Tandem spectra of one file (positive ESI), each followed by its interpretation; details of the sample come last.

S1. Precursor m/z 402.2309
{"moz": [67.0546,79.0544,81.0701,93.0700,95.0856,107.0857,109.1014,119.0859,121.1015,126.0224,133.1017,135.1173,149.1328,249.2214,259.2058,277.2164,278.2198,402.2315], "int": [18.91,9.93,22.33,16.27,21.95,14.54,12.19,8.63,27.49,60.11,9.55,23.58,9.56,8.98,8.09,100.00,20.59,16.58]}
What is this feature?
A weak lead: FA 18:3;O amide of taurine, C20H35NO5S, [M+H]+. Elutes at 4.5 min.
Peaks:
67.0546 C5H7+
79.0544 C6H7+
81.0701 C6H9+
93.0700 C7H9+
95.0856 C7H11+
107.0857 C8H11+
109.1014 C8H13+
119.0859 C9H11+
121.1015 C9H13+
126.0224 C2H8NO3S+
133.1017 C10H13+
135.1173 C10H15+
149.1328 C11H17+
249.2214 C17H29O+
259.2058 C18H27O+
277.2164 C18H29O2+
402.2315 C20H36NO5S+ precursor

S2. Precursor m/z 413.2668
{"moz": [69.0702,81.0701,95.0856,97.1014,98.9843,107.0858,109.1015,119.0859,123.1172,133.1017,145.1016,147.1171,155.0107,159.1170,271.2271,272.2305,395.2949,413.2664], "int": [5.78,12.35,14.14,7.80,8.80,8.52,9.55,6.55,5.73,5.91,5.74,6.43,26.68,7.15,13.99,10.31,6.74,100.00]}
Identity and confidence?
Best ion formula, uncertain: C24H38NaO4+. A better scan would help confirm this. Elutes at 4.5 min.
Peaks:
69.0702 C5H9+
81.0701 C6H9+
95.0856 C7H11+
97.1014 C7H13+
107.0858 C8H11+
109.1015 C8H13+
119.0859 C9H11+
123.1172 C9H15+
133.1017 C10H13+
145.1016 C11H13+
147.1171 C11H15+
159.1170 C12H15+
271.2271 C16H31O3+
413.2664 C24H38NaO4+ precursor
Chance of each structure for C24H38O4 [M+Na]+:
0.08 Apocholic acid, CC(CCC(=O)O)C1CCC2=C3CCC4CC(O)CCC4(C)C3CC(O)C21C
0.07 CC(CCC(=O)O)C1CCC2C3CC(=O)C4CC(O)CCC4(C)C3CCC12C
0.04 3beta,19-Dihydroxychol-5-en-24-oic Acid, CC(CCC(=O)O)C1CCC2C3CC=C4CC(O)CCC4(CO)C3CCC12C
0.81 other

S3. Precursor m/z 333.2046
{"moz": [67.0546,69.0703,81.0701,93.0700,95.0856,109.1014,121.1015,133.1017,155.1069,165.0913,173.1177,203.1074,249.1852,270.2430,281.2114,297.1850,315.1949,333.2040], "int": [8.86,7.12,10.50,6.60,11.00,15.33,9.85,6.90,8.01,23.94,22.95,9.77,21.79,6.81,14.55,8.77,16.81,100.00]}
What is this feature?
Precursor loses H2O to 315.1949, 2 H2O to 297.1850. By mass alone: 173.1177 C9H17O3+, 155.1069 C9H15O2+, 133.1017 C10H13+, 121.1015 C9H13+, 109.1014 C8H13+, 95.0856 C7H11+, 93.0700 C7H9+, 81.0701 C6H9+, 69.0703 C5H9+, 67.0546 C5H7+. No formula scored well. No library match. Elutes at 4.5 min.

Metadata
Organism: Mus musculus
Acquired on: Q-Exactive
Run details: material: feces
Title: assorted dataset
